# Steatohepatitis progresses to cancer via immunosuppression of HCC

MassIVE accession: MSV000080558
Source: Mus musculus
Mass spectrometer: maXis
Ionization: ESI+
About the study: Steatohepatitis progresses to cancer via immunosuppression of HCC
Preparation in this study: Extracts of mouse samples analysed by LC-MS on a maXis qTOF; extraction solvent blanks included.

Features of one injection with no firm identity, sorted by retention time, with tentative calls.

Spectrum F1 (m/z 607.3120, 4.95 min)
- Tall [30-100%]: 589.301 [C33H41N4O6+] 607.317 [C33H43N4O7+ (precursor)] 587.289 301.159 [C22H21O+] 465.224
- Medium [5-30%]: 421.238 299.146 [C22H19O+] 464.220 [C26H30N3O5+] 291.176 [C21H23O+] 166.087 [C9H12NO2+] 180.102 [C10H14NO2+] 466.229 346.192 [C22H24N3O+] 347.192 [C14H27N4O6+] 604.358 333.187 [C23H25O2+] 480.211 [C26H30N3O6+] 590.313
-> Ion C33H43N4O7+, likely [M+H]+ of C33H42N4O7; structure open. Likely class: Tetrapyrroles and derivatives. This scan alone may not settle the call. (p = 0.77)

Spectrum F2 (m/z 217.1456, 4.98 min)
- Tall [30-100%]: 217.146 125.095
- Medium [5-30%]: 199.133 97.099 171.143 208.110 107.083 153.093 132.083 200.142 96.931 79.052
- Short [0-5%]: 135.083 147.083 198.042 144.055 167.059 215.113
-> Ion formula probably C11H21O4+.

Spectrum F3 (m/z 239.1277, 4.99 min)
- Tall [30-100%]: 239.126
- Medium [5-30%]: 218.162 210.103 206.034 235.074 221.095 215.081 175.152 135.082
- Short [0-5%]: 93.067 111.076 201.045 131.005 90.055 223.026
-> Composition C11H20NaO4+; not identified further. Another ion of the same compound would help confirm this.

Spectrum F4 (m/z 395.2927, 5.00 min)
- Tall [30-100%]: 395.292 [C22H39N2O4+ (precursor)] 377.283 [C22H37N2O3+]
- Medium [5-30%]: 330.246 [C21H32NO2+] 359.268 [C22H35N2O2+] 378.287 163.079 393.233 273.184 360.260 175.110 175.154 185.135 81.069 [C6H9+] 267.118 199.115 130.084 245.190 [C17H25O+] 88.073
-> Ion C22H39N2O4+, likely [M+H]+ of C22H38N2O4; structure open. This scan alone may not settle the call. (p = 0.71)

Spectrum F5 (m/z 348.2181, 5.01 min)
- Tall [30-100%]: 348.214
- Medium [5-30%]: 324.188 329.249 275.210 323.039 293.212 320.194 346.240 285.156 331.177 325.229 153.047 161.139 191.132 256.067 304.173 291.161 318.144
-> Ion formula probably C18H31NNaO4+. Another ion of the same compound would help confirm this.

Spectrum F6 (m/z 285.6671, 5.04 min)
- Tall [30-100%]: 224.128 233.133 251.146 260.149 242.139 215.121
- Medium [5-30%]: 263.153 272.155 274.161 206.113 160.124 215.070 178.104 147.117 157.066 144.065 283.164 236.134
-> Formula: undetermined. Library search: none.

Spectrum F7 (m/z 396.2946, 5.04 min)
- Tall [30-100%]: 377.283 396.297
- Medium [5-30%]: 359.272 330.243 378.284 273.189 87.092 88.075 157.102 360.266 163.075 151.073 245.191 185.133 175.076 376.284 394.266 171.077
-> Fragments with one fitting formula: 157.102 C12H13+, 88.075 C4H10NO+, 87.092 C4H11N2+. Candidate ion formulas, none certain: C20H38N5O3+ 0.18. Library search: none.

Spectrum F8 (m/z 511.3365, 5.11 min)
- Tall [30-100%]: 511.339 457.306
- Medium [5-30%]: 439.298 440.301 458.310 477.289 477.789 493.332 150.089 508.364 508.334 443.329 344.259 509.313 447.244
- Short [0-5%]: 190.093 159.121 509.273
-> Precursor loses 3 H2O to 457.306. Formula: undetermined. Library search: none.

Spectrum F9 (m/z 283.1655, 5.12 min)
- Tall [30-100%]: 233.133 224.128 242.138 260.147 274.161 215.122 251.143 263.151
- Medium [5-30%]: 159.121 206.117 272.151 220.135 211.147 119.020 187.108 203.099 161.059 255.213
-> Ion formula probably C12H24N2NaO4+. This scan alone may not settle the call. Some main peaks are unassigned, so the spectrum may be mixed.

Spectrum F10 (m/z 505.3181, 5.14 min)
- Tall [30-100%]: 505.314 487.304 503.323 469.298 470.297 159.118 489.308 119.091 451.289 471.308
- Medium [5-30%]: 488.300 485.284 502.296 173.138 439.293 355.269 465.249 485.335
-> Ion formula probably C29H45O7+.

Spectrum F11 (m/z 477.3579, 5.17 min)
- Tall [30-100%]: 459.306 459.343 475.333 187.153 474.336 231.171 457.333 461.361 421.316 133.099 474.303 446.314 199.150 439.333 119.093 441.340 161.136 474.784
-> Ion formula probably C29H49O5+. Some main peaks are unassigned, so the spectrum may be mixed.

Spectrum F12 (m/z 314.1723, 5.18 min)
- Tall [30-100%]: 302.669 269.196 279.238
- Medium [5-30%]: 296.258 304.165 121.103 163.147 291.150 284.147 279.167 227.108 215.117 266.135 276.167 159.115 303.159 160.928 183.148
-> Fragments with one fitting formula: 121.103 C9H13+. Formula: undetermined. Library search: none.

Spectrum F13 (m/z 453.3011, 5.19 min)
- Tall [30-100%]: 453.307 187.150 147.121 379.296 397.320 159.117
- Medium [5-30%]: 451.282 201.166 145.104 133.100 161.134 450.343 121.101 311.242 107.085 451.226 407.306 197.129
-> Fragments with one fitting formula: 161.134 C12H17+. Formula: undetermined. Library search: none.

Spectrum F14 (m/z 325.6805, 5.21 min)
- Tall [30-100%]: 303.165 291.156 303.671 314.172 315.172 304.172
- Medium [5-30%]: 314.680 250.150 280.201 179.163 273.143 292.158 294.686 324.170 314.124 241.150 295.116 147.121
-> Formula: undetermined. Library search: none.

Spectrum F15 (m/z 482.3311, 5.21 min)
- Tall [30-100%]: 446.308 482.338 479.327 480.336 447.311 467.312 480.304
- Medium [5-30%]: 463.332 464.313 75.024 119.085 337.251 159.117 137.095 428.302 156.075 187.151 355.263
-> Precursor loses 2 H2O to 446.308, 3 H2O to 428.302. Formula: undetermined. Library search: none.

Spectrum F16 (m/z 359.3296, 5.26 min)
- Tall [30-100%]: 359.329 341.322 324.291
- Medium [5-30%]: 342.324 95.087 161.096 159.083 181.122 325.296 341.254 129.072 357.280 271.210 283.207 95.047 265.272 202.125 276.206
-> Ion formula probably C20H43N2O3+. This scan alone may not settle the call.

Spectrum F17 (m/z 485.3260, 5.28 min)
- Tall [30-100%]: 467.318 [C30H43O4+] 485.324 [C30H45O5+ (precursor)] 173.134 [C13H17+] 201.166 [C15H21+] 161.133 [C12H17+] 111.082 [C7H11O+]
- Medium [5-30%]: 428.299 187.149 [C14H19+] 446.309 265.145 [C15H21O4+] 483.326 159.119 [C12H15+] 455.318 [C29H43O4+] 482.323 407.294 [C28H39O2+] 219.175 [C15H23O+] 121.105 145.103 [C11H13+]
-> Ion formula probably C30H45O5+. (p = 0.65)

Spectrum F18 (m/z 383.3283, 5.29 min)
- Tall [30-100%]: 365.319 [C22H41N2O2+] 348.292 [C22H38NO2+] 383.329 [C22H43N2O3+ (precursor)]
- Medium [5-30%]: 366.323 133.103 [C10H13+] 349.289 [C21H37N2O2+] 381.264 381.307 213.165 137.097 [C9H13O+] 235.122 231.210 241.199 356.247 355.277
- Short [0-5%]: 217.195 300.265 363.259
-> Ion formula probably C22H43N2O3+. (p = 0.78)

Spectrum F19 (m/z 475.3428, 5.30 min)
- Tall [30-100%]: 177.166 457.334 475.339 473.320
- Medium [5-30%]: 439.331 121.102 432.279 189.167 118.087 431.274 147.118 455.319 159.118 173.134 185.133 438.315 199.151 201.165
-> Precursor loses H2O to 457.334. Fragments with one fitting formula: 173.134 C13H17+, 159.118 C12H15+, 147.118 C11H15+, 121.102 C9H13+, 118.087 C5H12NO2+. Formula: undetermined. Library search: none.

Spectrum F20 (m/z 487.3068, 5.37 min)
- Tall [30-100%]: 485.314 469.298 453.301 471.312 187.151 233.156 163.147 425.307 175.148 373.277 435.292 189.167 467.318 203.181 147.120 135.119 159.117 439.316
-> Ion formula probably C29H43O6+.

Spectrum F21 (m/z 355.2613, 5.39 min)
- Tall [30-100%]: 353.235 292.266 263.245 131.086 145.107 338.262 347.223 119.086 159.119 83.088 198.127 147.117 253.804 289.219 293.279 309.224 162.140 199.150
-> Fragments with one fitting formula: 159.119 C12H15+, 147.117 C11H15+, 119.086 C9H11+. Formula: undetermined. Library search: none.

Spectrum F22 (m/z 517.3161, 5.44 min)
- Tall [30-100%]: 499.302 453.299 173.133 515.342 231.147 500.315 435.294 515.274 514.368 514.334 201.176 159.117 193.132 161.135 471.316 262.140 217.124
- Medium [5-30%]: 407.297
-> Composition C30H45O7+; not identified further.

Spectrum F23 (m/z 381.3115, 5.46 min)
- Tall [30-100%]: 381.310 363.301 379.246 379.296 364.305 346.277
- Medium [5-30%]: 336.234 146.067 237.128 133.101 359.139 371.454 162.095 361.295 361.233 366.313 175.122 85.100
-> Ion formula probably C22H41N2O3+.

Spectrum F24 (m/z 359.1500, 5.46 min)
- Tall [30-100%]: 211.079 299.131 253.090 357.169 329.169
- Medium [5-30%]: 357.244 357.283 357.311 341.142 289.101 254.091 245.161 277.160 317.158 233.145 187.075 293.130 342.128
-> Ion formula probably C20H23O6+. Some main peaks are unassigned, so the spectrum may be mixed.

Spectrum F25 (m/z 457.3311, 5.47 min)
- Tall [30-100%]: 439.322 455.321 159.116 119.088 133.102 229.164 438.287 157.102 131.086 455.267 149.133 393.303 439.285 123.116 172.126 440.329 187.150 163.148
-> Ion formula probably C29H45O4+.
